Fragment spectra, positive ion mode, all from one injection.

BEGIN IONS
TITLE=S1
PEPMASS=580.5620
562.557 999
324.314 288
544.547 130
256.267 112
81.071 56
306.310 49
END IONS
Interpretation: Fragments with one fitting formula: 81.071 C6H9+. Candidate ion formulas, none certain: C37H74NO3+, score 0.23. Retention time: 698 s.

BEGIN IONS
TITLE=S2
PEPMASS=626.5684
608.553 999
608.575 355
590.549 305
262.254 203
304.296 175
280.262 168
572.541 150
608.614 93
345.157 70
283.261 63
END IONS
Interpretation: Ion formula probably C38H76NO5+. This scan alone may not settle the call. Retention time: 699 s.

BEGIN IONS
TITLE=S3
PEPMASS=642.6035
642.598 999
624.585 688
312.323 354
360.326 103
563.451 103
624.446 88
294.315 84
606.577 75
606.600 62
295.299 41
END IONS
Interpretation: The ion is C39H80NO5+. Retention time: 702 s.

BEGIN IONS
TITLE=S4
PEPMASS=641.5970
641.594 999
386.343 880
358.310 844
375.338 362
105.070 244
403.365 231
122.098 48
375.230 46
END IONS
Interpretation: Ion C42H77N2O2+, likely [M+H]+ of C42H76N2O2; structure open. Estimated probability 0.88. Retention time: 706 s.
Assigned peaks: 105.070: C8H9+ | 122.098: C8H12N+ | 358.310: C24H40NO+ | 375.338: C24H43N2O+ | 386.343: C26H44NO+ | 403.365: C26H47N2O+ | 641.594: C42H77N2O2+ (precursor)
Structure candidates for C42H76N2O2 [M+H]+, most likely first: CCCCCCCCCCCCCCCCCC(=O)NCc1cccc(CNC(=O)CCCCCCCCCCCCCCC)c1 (in silico): 21% | none of these: 79%

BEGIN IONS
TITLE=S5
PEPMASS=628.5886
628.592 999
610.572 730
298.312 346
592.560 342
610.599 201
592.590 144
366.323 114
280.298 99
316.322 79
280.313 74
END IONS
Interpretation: Likely the lipid Cer 38:0;O4 (C38H77NO5, [M+H]+). Estimated probability 0.83. Retention time: 707 s.
Assigned peaks: 280.298: C19H38N+ | 298.312: C19H40NO+ | 316.322: C19H42NO2+ | 592.560: C38H74NO3+ (loss of 2 H2O) | 610.572: C38H76NO4+ (loss of H2O) | 628.592: C38H78NO5+ (precursor)

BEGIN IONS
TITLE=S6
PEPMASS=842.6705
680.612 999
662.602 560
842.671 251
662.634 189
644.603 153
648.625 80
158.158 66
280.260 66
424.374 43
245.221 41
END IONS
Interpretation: Likely the lipid HexCer 42:2;O4 (C48H91NO10, [M+H]+). Estimated probability 0.76. Retention time: 709 s.
Assigned peaks: 424.374: C26H50NO3+ | 644.603: C42H78NO3+ | 648.625: C42H82NO3+ | 842.671: C48H92NO10+ (precursor)

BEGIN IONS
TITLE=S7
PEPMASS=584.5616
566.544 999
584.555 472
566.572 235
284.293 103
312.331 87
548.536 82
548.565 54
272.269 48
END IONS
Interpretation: The ion is C36H74NO4+. Retention time: 709 s.

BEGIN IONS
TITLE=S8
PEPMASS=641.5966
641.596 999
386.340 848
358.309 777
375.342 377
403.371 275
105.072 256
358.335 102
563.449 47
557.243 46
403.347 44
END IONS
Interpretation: Ion C42H77N2O2+, likely [M+H]+ of C42H76N2O2; structure open. Estimated probability 0.87. Retention time: 709 s.
Assigned peaks: 358.309: C24H40NO+ | 386.340: C26H44NO+ | 403.371: C26H47N2O+ | 641.596: C42H77N2O2+ (precursor)
Structure candidates for C42H76N2O2 [M+H]+, most likely first: CCCCCCCCCCCCCCCCCC(=O)NCc1cccc(CNC(=O)CCCCCCCCCCCCCCC)c1 (in silico): 21% | none of these: 79%

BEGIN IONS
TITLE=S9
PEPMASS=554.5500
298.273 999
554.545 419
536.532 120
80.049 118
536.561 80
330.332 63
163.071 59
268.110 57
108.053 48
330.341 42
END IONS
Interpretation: Ion C35H72NO3+, likely [M+H]+ of C35H71NO3; structure open. Estimated probability 0.82. Retention time: 712 s.
Assigned peaks: 80.049: C5H6N+ | 298.273: C18H36NO2+ | 554.545: C35H72NO3+ (precursor)

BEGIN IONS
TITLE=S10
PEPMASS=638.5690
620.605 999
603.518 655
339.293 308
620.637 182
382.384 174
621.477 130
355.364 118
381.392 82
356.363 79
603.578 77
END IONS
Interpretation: Likely inorganic or metal-containing ion. Estimated probability 0.80. Retention time: 713 s.

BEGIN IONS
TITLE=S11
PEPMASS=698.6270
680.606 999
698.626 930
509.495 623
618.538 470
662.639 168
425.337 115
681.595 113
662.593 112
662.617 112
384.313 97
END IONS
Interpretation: Ion formula probably C42H84NO6+. This scan alone may not settle the call. Retention time: 713 s.

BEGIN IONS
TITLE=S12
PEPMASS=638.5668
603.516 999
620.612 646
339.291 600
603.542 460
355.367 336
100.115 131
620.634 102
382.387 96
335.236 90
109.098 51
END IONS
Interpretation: Ion formula probably C39H76NO5+. This scan alone may not settle the call. Retention time: 713 s.

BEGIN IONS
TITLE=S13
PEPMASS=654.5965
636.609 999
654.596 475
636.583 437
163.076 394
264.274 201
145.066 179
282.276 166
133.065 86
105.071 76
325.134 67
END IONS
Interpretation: The ion is C40H80NO5+. This scan alone may not settle the call. Retention time: 713 s.

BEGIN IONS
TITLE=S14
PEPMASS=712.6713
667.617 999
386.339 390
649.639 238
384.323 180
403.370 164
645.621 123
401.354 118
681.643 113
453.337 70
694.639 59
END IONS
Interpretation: Mass differences fit C2H7N to 667.617. Candidate ion formulas, none certain: C46H86N3O2+, score 0.45. Retention time: 713 s.

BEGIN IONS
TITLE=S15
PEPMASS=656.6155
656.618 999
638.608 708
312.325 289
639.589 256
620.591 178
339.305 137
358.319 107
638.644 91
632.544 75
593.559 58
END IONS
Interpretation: Ion formula probably C40H82NO5+. Estimated probability 0.81. Retention time: 715 s.
Assigned peaks: 312.325: C20H42NO+ | 339.305: C25H39+ | 620.591: C40H78NO3+ (loss of 2 H2O) | 638.608: C40H80NO4+ (loss of H2O) | 639.589: C40H79O5+ (loss of NH3) | 656.618: C40H82NO5+ (precursor)

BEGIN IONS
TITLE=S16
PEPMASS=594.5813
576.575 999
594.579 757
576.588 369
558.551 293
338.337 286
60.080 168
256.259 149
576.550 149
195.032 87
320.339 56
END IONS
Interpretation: Ion C38H76NO3+, likely [M+H]+ of C38H75NO3; structure open. Estimated probability 0.74. Retention time: 715 s.
Assigned peaks: 60.080: C3H10N+ | 576.575: C38H74NO2+ (loss of H2O) | 594.579: C38H76NO3+ (precursor)

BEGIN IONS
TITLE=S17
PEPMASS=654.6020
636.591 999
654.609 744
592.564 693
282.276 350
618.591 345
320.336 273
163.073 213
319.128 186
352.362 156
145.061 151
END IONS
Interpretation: Tentatively the lipid Cer 40:1;O4 (C40H79NO5, [M+H]+). Estimated probability 0.58. Retention time: 715 s.
Assigned peaks: 592.564: C38H74NO3+ (loss of C2H6O2) | 636.591: C40H78NO4+ (loss of H2O) | 654.609: C40H80NO5+ (precursor)

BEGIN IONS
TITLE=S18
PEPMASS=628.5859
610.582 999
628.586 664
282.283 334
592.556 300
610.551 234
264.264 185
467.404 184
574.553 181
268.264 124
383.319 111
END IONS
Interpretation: Tentatively the lipid Cer 38:0;O4 (C38H77NO5, [M+H]+). This scan alone may not settle the call. Estimated probability 0.56. Retention time: 719 s.
Assigned peaks: 268.264: C17H34NO+ | 574.553: C38H72NO2+ (loss of 3 H2O) | 610.582: C38H76NO4+ (loss of H2O) | 628.586: C38H78NO5+ (precursor)

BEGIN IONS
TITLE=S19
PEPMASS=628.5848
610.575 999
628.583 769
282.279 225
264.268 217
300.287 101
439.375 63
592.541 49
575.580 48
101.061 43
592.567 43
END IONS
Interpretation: Tentatively the lipid Cer 38:0;O4 (C38H77NO5, [M+H]+). Estimated probability 0.59. Retention time: 721 s.
Assigned peaks: 101.061: C5H9O2+ | 264.268: C18H34N+ | 282.279: C18H36NO+ | 300.287: C18H38NO2+ | 592.567: C38H74NO3+ (loss of 2 H2O) | 610.575: C38H76NO4+ (loss of H2O) | 628.583: C38H78NO5+ (precursor)

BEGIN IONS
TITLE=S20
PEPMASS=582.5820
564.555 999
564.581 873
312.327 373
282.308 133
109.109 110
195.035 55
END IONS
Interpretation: The ion is C37H76NO3+. Much of the strong signal is not assigned to this ion. Retention time: 721 s.

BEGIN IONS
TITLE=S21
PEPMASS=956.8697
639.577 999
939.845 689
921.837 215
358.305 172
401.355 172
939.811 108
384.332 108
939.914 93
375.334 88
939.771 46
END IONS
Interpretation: Mass differences fit NH3 to 939.845, H2O + NH3 to 921.837. Retention time: 721 s.

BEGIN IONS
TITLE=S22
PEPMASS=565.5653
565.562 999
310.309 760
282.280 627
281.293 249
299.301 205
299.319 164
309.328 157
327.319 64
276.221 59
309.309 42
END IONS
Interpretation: [M+H]+ of C36H72N2O2; probably N-[2-(hexadecanoylamino)ethyl]octadecanamide, CCCCCCCCCCCCCCCCCC(=O)NCCNC(=O)CCCCCCCCCCCCCCC or a near isomer. Estimated probability 0.72. Retention time: 725 s.
Assigned peaks: 281.293: C18H37N2+ | 282.280: C18H36NO+ | 309.328: C20H41N2+ | 310.309: C20H40NO+ | 565.562: C36H73N2O2+ (precursor)
Structure candidates for C36H72N2O2 [M+H]+, most likely first: N-[2-(hexadecanoylamino)ethyl]octadecanamide, CCCCCCCCCCCCCCCCCC(=O)NCCNC(=O)CCCCCCCCCCCCCCC: 72% | none of these: 28%

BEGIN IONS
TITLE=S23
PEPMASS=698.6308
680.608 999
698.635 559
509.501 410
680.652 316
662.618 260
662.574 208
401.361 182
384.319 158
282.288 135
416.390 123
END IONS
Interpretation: Ion formula probably C42H84NO6+. This scan alone may not settle the call. Retention time: 725 s.

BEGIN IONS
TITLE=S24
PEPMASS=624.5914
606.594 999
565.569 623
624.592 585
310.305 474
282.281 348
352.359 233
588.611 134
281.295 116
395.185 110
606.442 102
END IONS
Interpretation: Ion formula probably C39H78NO4+. Much of the strong signal is not assigned to this ion. Retention time: 727 s.

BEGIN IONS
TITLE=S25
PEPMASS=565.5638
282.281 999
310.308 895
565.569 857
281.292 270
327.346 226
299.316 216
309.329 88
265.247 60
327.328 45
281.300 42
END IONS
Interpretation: [M+H]+ of C36H72N2O2; probably N-[2-(hexadecanoylamino)ethyl]octadecanamide, CCCCCCCCCCCCCCCCCC(=O)NCCNC(=O)CCCCCCCCCCCCCCC or a near isomer. Estimated probability 0.70. Retention time: 729 s.
Assigned peaks: 282.281: C18H36NO+ | 309.329: C20H41N2+ | 310.308: C20H40NO+ | 327.328: C21H43O2+ | 565.569: C36H73N2O2+ (precursor)
Structure candidates for C36H72N2O2 [M+H]+, most likely first: N-[2-(hexadecanoylamino)ethyl]octadecanamide, CCCCCCCCCCCCCCCCCC(=O)NCCNC(=O)CCCCCCCCCCCCCCC: 70% | none of these: 30%

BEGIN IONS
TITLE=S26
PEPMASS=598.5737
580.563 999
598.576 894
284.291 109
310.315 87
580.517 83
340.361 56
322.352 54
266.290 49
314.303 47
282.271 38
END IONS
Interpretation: Mass differences fit H2O to 580.563. Candidate ion formulas, none certain: C37H76NO4+, score 0.81. Top candidate: [M+H]+ of C37H75NO4. Under C37H76NO4+: main product ions: 580.563 C37H74NO3+, 314.303 C19H40NO2+. Retention time: 729 s.

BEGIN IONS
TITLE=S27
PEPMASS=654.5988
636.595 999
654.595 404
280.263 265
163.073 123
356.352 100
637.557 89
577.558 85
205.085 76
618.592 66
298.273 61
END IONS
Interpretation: Likely the lipid Cer 40:1;O4 (C40H79NO5, [M+H]+). Estimated probability 0.85. Retention time: 729 s.
Assigned peaks: 280.263: C18H34NO+ | 298.273: C18H36NO2+ | 356.352: C22H46NO2+ | 577.558: C38H73O3+ (loss of C2H7NO2) | 636.595: C40H78NO4+ (loss of H2O) | 654.595: C40H80NO5+ (precursor)

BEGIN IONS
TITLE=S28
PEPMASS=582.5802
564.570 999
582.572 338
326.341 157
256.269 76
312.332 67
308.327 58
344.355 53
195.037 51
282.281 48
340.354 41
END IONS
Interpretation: Ion C37H76NO3+, likely [M+H]+ of C37H75NO3; structure open. Class: Sphingolipids. Estimated probability 0.88. Retention time: 738 s.
Assigned peaks: 282.281: C18H36NO+ | 326.341: C21H44NO+ | 340.354: C22H46NO+ | 344.355: C21H46NO2+ | 564.570: C37H74NO2+ (loss of H2O)

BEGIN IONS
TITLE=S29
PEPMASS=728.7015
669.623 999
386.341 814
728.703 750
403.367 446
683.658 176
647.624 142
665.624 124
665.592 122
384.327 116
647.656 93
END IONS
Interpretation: Mass differences fit C3H9N to 669.623. Candidate ion formulas, none certain: C47H90N3O2+, score 0.33. Retention time: 740 s.

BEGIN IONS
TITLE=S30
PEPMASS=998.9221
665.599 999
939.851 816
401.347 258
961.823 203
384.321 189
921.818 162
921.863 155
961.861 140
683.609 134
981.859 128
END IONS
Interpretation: Ion formula probably C64H120NO6+. This scan alone may not settle the call. Estimated probability 0.71. Retention time: 741 s.
Assigned peaks: 921.818: C61H109O5+ (loss of C3H11NO) | 921.863: C62H113O4+ (loss of C2H7NO2)

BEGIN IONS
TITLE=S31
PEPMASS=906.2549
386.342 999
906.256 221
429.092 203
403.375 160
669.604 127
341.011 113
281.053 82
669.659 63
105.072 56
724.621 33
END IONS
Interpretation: Likely siloxane background ion. This scan alone may not settle the call. Estimated probability 0.93. Retention time: 743 s.

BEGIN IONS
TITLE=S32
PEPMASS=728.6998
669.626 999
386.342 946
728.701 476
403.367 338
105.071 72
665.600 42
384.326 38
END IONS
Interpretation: Mass differences fit C3H9N to 669.626. Fragments with one fitting formula: 105.071 C8H9+. Retention time: 744 s.

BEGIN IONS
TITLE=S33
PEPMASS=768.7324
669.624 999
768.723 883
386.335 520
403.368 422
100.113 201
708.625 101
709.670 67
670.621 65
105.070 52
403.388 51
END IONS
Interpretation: Fragments with one fitting formula: 105.070 C8H9+, 100.113 C6H14N+. Retention time: 744 s.

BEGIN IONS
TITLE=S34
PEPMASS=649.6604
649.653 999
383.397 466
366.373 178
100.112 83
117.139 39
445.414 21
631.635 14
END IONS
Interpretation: Tentatively N-[6-(octadecanoylamino)hexyl]octadecanamide, CCCCCCCCCCCCCCCCCC(=O)NCCCCCCNC(=O)CCCCCCCCCCCCCCCCC or a related isomer (C42H84N2O2, [M+H]+). Class: Fatty Acyls. Estimated probability 0.63. Retention time: 744 s.
Assigned peaks: 100.112: C6H14N+ | 117.139: C6H17N2+ | 366.373: C24H48NO+ | 383.397: C24H51N2O+ | 649.653: C42H85N2O2+ (precursor)
Structure candidates for C42H84N2O2 [M+H]+, most likely first: N-[6-(octadecanoylamino)hexyl]octadecanamide, CCCCCCCCCCCCCCCCCC(=O)NCCCCCCNC(=O)CCCCCCCCCCCCCCCCC: 63% | none of these: 37%

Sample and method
Source given for the study: unidentified soil organisms
MS platform: TripleTOF 5600
Sample: method: positive mode, TripleTOF 5600; material: soil
Data set: Nitrogen deposition soil samples
Tags: untargeted soil metabolomics
